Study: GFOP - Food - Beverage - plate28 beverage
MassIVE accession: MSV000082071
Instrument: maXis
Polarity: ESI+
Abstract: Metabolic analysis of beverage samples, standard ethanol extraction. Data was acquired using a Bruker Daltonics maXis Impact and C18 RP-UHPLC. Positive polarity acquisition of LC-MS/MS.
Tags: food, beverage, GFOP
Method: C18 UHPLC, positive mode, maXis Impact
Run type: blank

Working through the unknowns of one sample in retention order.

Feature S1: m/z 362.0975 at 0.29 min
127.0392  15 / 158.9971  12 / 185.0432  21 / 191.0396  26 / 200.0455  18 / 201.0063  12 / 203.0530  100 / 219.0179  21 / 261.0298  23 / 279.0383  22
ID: Precursor loses C6H10O5 to 200.0455.

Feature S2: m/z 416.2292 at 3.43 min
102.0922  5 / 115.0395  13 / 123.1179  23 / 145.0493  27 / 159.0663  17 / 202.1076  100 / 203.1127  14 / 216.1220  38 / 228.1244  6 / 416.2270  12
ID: Ion C20H34NO8+, likely [M+H]+ of C20H33NO8; structure open. A better scan would help confirm this. (p = 0.87).
Peaks: 102.0922 C5H12NO+; 115.0395 C5H7O3+; 123.1179 C9H15+; 145.0493 C6H9O4+; 159.0663 C7H11O4+; 202.1076 C9H16NO4+; 216.1220 C10H18NO4+; 228.1244 C11H18NO4+ (loss of C9H16O4); 416.2270 precursor

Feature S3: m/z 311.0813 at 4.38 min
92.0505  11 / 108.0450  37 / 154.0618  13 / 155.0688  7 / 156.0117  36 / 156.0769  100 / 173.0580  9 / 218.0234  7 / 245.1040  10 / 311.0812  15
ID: [M+H]+ of C12H14N4O4S, probably Sulfadimethoxine, COc1cc(NS(=O)(=O)c2ccc(N)cc2)nc(OC)n1. Likely class: Benzene and substituted derivatives. (p = 0.79).
Chance of each structure for C12H14N4O4S [M+H]+: Sulfadimethoxine, COc1cc(NS(=O)(=O)c2ccc(N)cc2)nc(OC)n1: 79%; sulphamoprine, COc1cc(OC)nc(NS(=O)(=O)c2ccc(N)cc2)n1: 9%; Sulfadoxine, COc1ncnc(NS(=O)(=O)c2ccc(N)cc2)c1OC: 5%; other: 7%
Peaks: 92.0505 C6H6N+ (*c1ccc(N)cc1); 108.0450 C6H6NO+; 154.0618 C6H8N3O2+ (*Nc1cc(OC)nc(OC)n1); 156.0117 C6H6NO2S+ (*S(=O)(=O)c1ccc(N)cc1); 156.0769 C6H10N3O2+ (*Nc1cc(OC)nc(OC)n1); 218.0234 C6H8N3O4S+ (*S(=O)(=O)Nc1cc(OC)nc(OC)n1); 245.1040 C12H13N4O2+ (loss of H2O2S); 311.0812 precursor

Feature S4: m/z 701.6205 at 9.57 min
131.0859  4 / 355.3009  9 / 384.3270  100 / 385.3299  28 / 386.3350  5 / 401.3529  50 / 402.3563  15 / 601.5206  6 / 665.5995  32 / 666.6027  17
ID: Ion formula probably C44H81N2O4+. Likely class: Fatty Acyls. (p = 0.67).
Chance of each structure for C44H80N2O4 [M+H]+: CCCCCCC(O)CCCCCCCCCCC(=O)NCc1cccc(CNC(=O)CCCCCCCCCCC(O)CCCCCC)c1: 28%; CCCCCCC(O)CCCCCCCCCCC(=O)NCc1ccc(CNC(=O)CCCCCCCCCCC(O)CCCCCC)cc1: 17%; CCCCCCCC(O)CCCCCCCCCC(=O)NCc1cccc(CNC(=O)CCCCCCCCCC(O)CCCCCCC)c1: 3%; other: 52%
Peaks: 131.0859 C10H11+; 355.3009 C25H39O+; 384.3270 C26H42NO+; 401.3529 C26H45N2O+; 601.5206 C39H69O4+ (loss of C5H12N2); 665.5995 C44H77N2O2+ (loss of 2 H2O); 666.6027 C44H78N2O2+•

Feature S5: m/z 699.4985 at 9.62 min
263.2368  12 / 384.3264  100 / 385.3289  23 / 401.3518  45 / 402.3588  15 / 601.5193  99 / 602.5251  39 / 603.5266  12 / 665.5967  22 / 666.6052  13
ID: Ion C39H72O8P+, likely [M+H]+ of C39H71O8P; structure open. Likely class: Glycerophospholipids. A better scan would help confirm this. (p = 0.89).
Peaks: 263.2368 C18H31O+; 601.5193 C39H69O4+ (loss of H3PO4)

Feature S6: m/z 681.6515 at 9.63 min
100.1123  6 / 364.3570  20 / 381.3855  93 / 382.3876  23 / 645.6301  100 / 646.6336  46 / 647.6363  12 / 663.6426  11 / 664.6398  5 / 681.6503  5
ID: Tentatively CCCCCCC(O)CCCCCCCCCCC(=O)NCCCCCCNC(=O)CCCCCCCCCCC(O)CCCCCC or a related isomer (C42H84N2O4, [M+H]+). Likely class: Fatty Acyls. (p = 0.51).
Chance of each structure for C42H84N2O4 [M+H]+: CCCCCCC(O)CCCCCCCCCCC(=O)NCCCCCCNC(=O)CCCCCCCCCCC(O)CCCCCC: 51%; CCCCCCCCC(O)CCCCCCCCC(=O)NCCCCCCNC(=O)CCCCCCCCC(O)CCCCCCCC: 4%; other: 45%
Peaks: 100.1123 C6H14N+; 364.3570 C24H46NO+; 381.3855 C24H49N2O+; 645.6301 C42H81N2O2+ (loss of 2 H2O); 663.6426 C42H83N2O3+ (loss of H2O); 681.6503 precursor

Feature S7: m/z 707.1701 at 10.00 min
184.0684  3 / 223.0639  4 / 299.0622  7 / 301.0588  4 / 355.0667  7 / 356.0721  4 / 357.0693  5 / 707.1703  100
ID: Reads as siloxane background ion. (p = 0.95)

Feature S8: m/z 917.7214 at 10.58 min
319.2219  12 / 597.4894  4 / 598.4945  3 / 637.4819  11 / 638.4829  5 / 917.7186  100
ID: Ion formula probably C57H98NaO7+. A better scan would help confirm this. (p = 0.86)

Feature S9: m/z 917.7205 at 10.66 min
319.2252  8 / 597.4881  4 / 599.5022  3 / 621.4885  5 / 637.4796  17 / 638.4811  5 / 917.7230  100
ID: Ion formula probably C57H98NaO7+.

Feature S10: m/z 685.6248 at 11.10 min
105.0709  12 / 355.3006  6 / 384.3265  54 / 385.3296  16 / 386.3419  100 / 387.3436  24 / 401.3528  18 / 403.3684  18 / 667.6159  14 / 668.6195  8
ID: Ion formula probably C44H81N2O3+. (p = 0.59).
Chance of each structure for C44H80N2O3 [M+H]+: CCCCCCCCCCCCCCCCCC(=O)NCc1cccc(CNC(=O)CCCCCCCCCCC(O)CCCCCC)c1: 26%; other: 74%
Peaks: 105.0709 C8H9+; 355.3006 C25H39O+; 384.3265 C26H42NO+; 386.3419 C26H44NO+; 401.3528 C26H45N2O+; 403.3684 C26H47N2O+; 667.6159 C44H79N2O2+ (loss of H2O)

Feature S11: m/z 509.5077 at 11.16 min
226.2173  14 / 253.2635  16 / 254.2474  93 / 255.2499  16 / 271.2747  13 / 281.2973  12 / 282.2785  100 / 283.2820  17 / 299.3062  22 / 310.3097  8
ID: Tentatively N-[2-(tetradecanoylamino)ethyl]hexadecanamide, CCCCCCCCCCCCCCCC(=O)NCCNC(=O)CCCCCCCCCCCCC or a related isomer (C32H64N2O2, [M+H]+). Likely class: Fatty Acyls. (p = 0.50).
Chance of each structure for C32H64N2O2 [M+H]+: N-[2-(tetradecanoylamino)ethyl]hexadecanamide, CCCCCCCCCCCCCCCC(=O)NCCNC(=O)CCCCCCCCCCCCC: 50%; other: 50%
Peaks: 226.2173 C14H28NO+; 253.2635 C16H33N2+; 254.2474 C16H32NO+; 271.2747 C16H35N2O+; 281.2973 C18H37N2+; 282.2785 C18H36NO+; 299.3062 C18H39N2O+; 310.3097 C20H40NO+ (loss of C12H25NO)

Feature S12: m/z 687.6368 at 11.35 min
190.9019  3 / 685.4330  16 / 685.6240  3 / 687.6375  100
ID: The ion is C42H84N2NaO3+. This ion alone may not settle the call.

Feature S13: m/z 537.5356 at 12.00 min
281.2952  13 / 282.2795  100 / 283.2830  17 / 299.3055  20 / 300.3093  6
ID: Tentatively N-[2-(hexadecanoylamino)ethyl]hexadecanamide, CCCCCCCCCCCCCCCC(=O)NCCNC(=O)CCCCCCCCCCCCCCC or a related isomer (C34H68N2O2, [M+H]+). (p = 0.68).
Chance of each structure for C34H68N2O2 [M+H]+: N-[2-(hexadecanoylamino)ethyl]hexadecanamide, CCCCCCCCCCCCCCCC(=O)NCCNC(=O)CCCCCCCCCCCCCCC: 68%; other: 32%
Peaks: 281.2952 C18H37N2+; 282.2795 C18H36NO+; 299.3055 C18H39N2O+

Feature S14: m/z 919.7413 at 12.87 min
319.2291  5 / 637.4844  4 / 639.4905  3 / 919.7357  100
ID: Ion formula probably C57H100NaO7+. A better scan would help confirm this. (p = 0.72).
Peaks: 319.2291 C20H31O3+; 919.7357 precursor

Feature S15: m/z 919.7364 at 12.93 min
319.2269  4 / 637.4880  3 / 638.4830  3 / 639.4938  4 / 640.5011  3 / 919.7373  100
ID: Ion formula probably C57H100NaO7+.
Peaks: 637.4880 C41H65O5+; 639.4938 C39H68NaO5+; 640.5011 C39H69NaO5+•; 919.7373 precursor
